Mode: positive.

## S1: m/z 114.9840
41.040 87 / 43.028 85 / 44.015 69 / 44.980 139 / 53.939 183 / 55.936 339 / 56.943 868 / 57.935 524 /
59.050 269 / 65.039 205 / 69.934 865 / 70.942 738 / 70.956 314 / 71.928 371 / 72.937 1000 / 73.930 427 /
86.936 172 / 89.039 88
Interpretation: Likely inorganic or metal-containing ion. (p = 0.80).

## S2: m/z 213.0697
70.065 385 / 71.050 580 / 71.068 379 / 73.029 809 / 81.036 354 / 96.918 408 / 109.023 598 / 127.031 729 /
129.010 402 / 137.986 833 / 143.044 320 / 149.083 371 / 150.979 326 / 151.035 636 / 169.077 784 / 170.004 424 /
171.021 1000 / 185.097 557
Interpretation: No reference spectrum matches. No formula scored well. Small ions: 73.029 C3H5O2+, 71.050 C4H7O+, 70.065 C4H8N+.

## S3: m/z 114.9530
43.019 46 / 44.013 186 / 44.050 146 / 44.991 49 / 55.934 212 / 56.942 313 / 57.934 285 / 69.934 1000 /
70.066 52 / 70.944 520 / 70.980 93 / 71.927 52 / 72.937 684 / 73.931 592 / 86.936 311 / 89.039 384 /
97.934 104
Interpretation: Likely inorganic or metal-containing ion. (p = 0.80).

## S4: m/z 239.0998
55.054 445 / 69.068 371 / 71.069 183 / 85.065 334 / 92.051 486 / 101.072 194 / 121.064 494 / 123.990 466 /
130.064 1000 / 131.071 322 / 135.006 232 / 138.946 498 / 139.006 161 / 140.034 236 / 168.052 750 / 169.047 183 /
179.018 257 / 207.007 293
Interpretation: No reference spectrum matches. No formula scored well. Small ions: 85.065 C5H9O+, 55.054 C4H7+.

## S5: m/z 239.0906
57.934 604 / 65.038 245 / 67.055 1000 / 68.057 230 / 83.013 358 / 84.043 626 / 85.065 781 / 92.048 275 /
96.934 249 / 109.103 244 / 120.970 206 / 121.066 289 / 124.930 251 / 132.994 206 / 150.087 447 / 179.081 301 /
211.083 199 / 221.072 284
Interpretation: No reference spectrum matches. No formula scored well. Small ions: 85.065 C5H9O+, 83.013 C4H3O2+, 67.055 C5H7+.

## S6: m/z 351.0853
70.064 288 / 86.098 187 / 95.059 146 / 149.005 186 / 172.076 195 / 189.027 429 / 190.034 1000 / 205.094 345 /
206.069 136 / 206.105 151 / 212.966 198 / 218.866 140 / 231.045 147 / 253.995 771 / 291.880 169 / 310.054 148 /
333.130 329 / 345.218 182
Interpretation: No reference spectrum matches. No formula scored well. Small ions: 70.064 C4H8N+.

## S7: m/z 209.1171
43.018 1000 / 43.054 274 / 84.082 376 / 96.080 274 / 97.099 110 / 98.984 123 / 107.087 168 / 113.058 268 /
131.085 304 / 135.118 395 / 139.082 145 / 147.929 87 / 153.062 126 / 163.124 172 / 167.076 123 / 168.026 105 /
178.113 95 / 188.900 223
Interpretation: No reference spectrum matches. No formula scored well. Small ions: 135.118 C10H15+, 43.054 C3H7+, 43.018 C2H3O+.

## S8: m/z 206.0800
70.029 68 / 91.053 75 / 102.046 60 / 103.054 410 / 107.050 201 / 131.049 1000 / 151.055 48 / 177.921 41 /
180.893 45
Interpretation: Best ion formula, uncertain: C11H12NO3+. (p = 0.70).
Peak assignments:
70.029 C3H4NO+
91.053 C7H7+
103.054 C8H7+
107.050 C7H7O+
131.049 C9H7O+

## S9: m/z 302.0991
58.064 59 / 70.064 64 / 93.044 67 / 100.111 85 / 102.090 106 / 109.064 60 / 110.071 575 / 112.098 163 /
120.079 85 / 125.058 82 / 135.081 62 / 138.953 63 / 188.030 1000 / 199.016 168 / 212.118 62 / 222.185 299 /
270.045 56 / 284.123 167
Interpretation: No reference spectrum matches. No formula scored well. Small ions: 93.044 C5H5N2+, 70.064 C4H8N+, 58.064 C3H8N+.

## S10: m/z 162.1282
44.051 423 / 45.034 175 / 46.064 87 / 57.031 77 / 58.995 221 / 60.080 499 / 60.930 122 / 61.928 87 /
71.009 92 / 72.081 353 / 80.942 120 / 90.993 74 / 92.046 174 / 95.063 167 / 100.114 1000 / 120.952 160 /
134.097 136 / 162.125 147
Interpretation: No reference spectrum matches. No formula scored well. Neutral losses: C2H4 to 134.097. Small ions: 134.097 C9H12N+, 60.080 C3H10N+, 46.064 C2H8N+.

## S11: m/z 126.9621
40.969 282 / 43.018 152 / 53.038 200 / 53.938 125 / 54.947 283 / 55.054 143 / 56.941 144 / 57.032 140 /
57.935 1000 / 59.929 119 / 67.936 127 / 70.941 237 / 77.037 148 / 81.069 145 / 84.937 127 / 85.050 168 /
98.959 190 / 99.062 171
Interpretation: Likely inorganic or metal-containing ion. (p = 0.80).

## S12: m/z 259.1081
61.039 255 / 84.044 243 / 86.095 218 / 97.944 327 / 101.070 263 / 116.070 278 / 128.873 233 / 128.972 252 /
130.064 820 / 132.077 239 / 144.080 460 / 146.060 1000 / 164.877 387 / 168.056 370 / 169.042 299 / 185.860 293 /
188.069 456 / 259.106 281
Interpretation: Ion C14H15N2O3+, likely [M+H]+ of C14H14N2O3; structure open.

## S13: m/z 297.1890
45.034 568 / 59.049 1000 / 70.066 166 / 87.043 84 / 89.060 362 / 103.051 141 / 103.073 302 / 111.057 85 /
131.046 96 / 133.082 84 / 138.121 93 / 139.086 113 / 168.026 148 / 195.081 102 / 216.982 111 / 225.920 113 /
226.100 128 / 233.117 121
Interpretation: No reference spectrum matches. No formula scored well. Small ions: 89.060 C4H9O2+, 59.049 C3H7O+, 45.034 C2H5O+.

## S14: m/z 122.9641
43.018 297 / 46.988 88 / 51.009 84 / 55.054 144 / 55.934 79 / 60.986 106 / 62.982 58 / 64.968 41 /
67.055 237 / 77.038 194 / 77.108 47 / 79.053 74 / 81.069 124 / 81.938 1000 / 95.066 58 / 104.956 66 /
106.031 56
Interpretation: Reads as iron adduct ion (FeC3H3N2+). (p = 0.94).

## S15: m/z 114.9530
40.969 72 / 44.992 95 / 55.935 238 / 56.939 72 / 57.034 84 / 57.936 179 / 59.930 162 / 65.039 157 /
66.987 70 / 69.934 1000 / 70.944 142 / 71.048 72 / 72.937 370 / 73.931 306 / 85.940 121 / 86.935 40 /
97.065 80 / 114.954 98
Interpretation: Likely inorganic or metal-containing ion. (p = 0.80).

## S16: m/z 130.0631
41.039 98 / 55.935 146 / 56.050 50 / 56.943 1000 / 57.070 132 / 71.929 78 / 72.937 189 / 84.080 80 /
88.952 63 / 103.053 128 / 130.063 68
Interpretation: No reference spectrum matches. No formula scored well. Small ions: 57.070 C4H9+, 56.050 C3H6N+, 41.039 C3H5+.

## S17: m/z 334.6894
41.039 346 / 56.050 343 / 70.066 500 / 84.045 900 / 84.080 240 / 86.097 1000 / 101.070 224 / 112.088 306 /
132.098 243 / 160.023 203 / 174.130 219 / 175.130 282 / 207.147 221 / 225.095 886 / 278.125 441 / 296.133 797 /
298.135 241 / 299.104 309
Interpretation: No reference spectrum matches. No formula scored well. Small ions: 86.097 C5H12N+, 84.080 C5H10N+, 84.045 C4H6NO+, 70.066 C4H8N+, 56.050 C3H6N+, 41.039 C3H5+.

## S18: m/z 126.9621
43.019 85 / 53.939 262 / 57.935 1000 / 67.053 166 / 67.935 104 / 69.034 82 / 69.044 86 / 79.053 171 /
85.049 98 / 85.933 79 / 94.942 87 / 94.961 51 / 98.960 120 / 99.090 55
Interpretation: Likely inorganic or metal-containing ion. (p = 0.80).

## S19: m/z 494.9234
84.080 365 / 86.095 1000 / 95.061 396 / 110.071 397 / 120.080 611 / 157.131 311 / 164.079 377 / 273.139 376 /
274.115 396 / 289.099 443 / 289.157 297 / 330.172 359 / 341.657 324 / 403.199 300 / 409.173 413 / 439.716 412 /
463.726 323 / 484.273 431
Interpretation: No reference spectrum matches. No formula scored well. Small ions: 95.061 C5H7N2+, 86.095 C5H12N+, 84.080 C5H10N+.

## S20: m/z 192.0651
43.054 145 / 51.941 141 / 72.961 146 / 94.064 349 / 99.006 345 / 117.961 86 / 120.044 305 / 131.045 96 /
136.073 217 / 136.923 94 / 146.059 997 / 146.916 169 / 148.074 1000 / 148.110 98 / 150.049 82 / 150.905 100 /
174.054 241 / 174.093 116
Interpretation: Ion C10H10NO3+, likely [M+H]+ of C10H9NO3; structure open.

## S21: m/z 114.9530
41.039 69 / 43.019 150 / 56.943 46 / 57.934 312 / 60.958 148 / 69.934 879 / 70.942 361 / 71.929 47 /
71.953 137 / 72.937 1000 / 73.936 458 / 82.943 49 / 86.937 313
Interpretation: Likely inorganic or metal-containing ion. (p = 0.80).

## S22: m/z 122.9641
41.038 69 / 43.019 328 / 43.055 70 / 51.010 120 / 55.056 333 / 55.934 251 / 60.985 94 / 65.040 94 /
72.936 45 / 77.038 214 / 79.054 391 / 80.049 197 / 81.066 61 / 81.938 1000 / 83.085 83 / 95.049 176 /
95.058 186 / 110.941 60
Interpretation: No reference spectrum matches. No formula scored well.

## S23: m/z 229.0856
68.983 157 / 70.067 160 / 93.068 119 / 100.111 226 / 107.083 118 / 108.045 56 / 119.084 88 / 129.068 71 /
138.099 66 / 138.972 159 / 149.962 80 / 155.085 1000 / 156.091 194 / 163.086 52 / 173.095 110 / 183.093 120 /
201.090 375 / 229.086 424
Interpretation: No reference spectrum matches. No formula scored well. Neutral losses: CO to 201.090, C2H2O3 to 155.085. Small ions: 155.085 C12H11+, 108.045 C6H6NO+, 100.111 C6H14N+.

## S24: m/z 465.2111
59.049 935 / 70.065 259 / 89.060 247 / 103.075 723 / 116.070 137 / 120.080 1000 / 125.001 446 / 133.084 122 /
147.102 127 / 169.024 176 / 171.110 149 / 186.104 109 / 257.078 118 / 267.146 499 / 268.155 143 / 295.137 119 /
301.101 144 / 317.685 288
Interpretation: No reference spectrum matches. No formula scored well. Small ions: 116.070 C5H10NO2+, 89.060 C4H9O2+, 70.065 C4H8N+, 59.049 C3H7O+.

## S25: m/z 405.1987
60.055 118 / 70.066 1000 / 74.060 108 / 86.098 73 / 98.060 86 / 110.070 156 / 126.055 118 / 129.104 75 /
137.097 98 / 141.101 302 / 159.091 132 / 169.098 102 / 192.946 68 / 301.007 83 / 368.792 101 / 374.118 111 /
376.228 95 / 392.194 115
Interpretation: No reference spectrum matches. No formula scored well. Small ions: 159.091 C10H11N2+, 137.097 C9H13O+, 98.060 C5H8NO+, 74.060 C3H8NO+, 70.066 C4H8N+.

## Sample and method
Source: Homo sapiens
Instrument: 6545 Q-TOF LC/MS
Data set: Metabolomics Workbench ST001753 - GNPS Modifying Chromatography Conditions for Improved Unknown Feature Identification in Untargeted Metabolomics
Tags: GNPS
Repository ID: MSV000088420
